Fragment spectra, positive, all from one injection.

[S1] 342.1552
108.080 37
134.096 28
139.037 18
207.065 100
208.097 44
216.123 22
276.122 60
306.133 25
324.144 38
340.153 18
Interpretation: Best ion formula, uncertain: C16H24NO7+. Estimated probability 0.54. Retention 0.4 min.
Fragment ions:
324.144 C16H22NO6+
306.133 C16H20NO5+
276.122 C15H18NO4+
216.123 C10H18NO4+
208.097 C11H14NO3+
207.065 C11H11O4+
139.037 C7H7O3+
134.096 C9H12N+
108.080 C7H10N+

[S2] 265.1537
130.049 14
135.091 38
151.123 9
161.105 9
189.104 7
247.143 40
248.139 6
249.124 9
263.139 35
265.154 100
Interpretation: Likely formula C14H20N2O3 ([M+H]+, ion C14H21N2O3+). Estimated probability 0.86. Retention 0.6 min.
Fragment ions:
265.154 precursor
247.143 C14H19N2O2+
161.105 C10H13N2+
151.123 C9H15N2+
135.091 C8H11N2+
130.049 C5H8NO3+

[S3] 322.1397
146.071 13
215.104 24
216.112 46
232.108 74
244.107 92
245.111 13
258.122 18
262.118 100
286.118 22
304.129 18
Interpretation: Likely formula C15H19N3O5 ([M+H]+, ion C15H20N3O5+). Estimated probability 0.98. Retention 0.6 min.
Fragment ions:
304.129 C15H18N3O4+
286.118 C15H16N3O3+
258.122 C14H16N3O2+
216.112 C12H14N3O+
215.104 C14H15O2+
146.071 C8H8N3+

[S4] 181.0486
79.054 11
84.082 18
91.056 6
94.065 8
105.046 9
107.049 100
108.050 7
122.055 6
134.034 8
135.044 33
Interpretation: Precursor loses CH2O2 to 135.044, C2H2O3 to 107.049. Fragments with one fitting formula: 79.054 C6H7+. Retention 1.2 min.

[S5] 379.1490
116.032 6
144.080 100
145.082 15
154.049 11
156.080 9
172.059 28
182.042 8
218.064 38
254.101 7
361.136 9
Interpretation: Likely formula C18H22N2O7 ([M+H]+, ion C18H23N2O7+). Estimated probability 0.90. Retention 1.8 min.
Fragment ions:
361.136 C18H21N2O6+
254.101 C12H16NO5+
218.064 C8H12NO6+
182.042 C8H8NO4+
172.059 C7H10NO4+
156.080 C11H10N+
154.049 C7H8NO3+
144.080 C10H10N+
116.032 C4H6NO3+

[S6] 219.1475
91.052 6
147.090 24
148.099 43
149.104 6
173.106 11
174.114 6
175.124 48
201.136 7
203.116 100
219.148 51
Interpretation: Best ion formula, uncertain: C13H19N2O+. Estimated probability 0.81. Retention 2.4 min.
Fragment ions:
219.148 precursor
203.116 C12H15N2O+
201.136 C13H17N2+
173.106 C11H13N2+
147.090 C9H11N2+
91.052 C7H7+

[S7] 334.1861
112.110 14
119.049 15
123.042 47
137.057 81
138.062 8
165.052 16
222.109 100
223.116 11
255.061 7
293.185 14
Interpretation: Fragments with one fitting formula: 112.110 C7H14N+. Retention 3.0 min.

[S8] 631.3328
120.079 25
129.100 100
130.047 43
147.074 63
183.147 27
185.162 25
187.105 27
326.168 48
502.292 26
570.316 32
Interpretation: Precursor loses C5H7NO3 to 502.292. Fragments with one fitting formula: 147.074 C5H11N2O3+. Retention 3.4 min.

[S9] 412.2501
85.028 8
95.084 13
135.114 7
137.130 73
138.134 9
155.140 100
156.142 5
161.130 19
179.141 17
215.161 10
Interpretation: Likely formula C18H34O9 ([M+NH4]+, ion C18H38NO9+). Some main peaks are unassigned, so the spectrum may be mixed. Retention 3.6 min.

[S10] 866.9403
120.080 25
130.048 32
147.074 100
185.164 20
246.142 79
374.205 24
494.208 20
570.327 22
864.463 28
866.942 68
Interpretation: Fragments with one fitting formula: 147.074 C5H11N2O3+, 120.080 C8H10N+. Commonly read as 120.080 (phenylalanine immonium), though other structures fit. Retention 3.9 min.

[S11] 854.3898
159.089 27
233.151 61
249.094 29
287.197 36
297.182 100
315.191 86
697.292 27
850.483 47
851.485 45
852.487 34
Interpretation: Unassigned. Retention 3.9 min.

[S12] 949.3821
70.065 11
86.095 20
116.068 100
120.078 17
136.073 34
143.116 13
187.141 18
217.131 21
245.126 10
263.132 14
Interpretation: Fragments with one fitting formula: 86.095 C5H12N+, 70.065 C4H8N+. Commonly read as 86.095 (leucine or isoleucine immonium), though other structures fit. Retention 4.4 min.

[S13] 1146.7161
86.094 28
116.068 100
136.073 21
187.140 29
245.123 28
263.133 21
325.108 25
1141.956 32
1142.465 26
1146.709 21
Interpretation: No confident match or formula. Retention 4.4 min.

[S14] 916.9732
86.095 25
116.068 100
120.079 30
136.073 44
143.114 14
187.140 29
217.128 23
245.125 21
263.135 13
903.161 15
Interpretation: Fragments with one fitting formula: 86.095 C5H12N+. Commonly read as 86.095 (leucine or isoleucine immonium), though other structures fit. Retention 4.4 min.

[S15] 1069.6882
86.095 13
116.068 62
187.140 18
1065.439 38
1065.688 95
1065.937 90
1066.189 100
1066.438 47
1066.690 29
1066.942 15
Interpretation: Fragments with one fitting formula: 86.095 C5H12N+. Retention 4.4 min.

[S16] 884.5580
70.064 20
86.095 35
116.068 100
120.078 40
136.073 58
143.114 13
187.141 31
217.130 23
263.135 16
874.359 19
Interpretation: Fragments with one fitting formula: 86.095 C5H12N+, 70.064 C4H8N+. Commonly read as 86.095 (leucine or isoleucine immonium), 70.064 (proline immonium), though other structures fit. Retention 4.5 min.

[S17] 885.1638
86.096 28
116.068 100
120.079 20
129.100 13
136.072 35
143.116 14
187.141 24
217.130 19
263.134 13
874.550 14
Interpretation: Fragments with one fitting formula: 86.096 C5H12N+. Commonly read as 86.096 (leucine or isoleucine immonium), though other structures fit. Retention 4.5 min.

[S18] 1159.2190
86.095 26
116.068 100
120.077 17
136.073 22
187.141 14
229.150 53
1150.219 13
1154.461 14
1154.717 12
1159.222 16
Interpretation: Fragments with one fitting formula: 116.068 C5H10NO2+, 86.095 C5H12N+. Commonly read as 86.095 (leucine or isoleucine immonium), though other structures fit. Retention 4.7 min.

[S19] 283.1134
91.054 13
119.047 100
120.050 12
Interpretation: Fragments with one fitting formula: 91.054 C7H7+. Retention 5.0 min.

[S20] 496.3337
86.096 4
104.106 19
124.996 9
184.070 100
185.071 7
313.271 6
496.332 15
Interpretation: Composition C24H51NO7P+; not identified further. Retention 6.5 min.

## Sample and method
Source: Solanum tuberosum
Mass spectrometer: maXis
Preparation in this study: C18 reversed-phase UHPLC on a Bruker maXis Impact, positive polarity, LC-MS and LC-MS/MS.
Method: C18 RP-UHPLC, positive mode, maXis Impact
Title: Food potato 2018
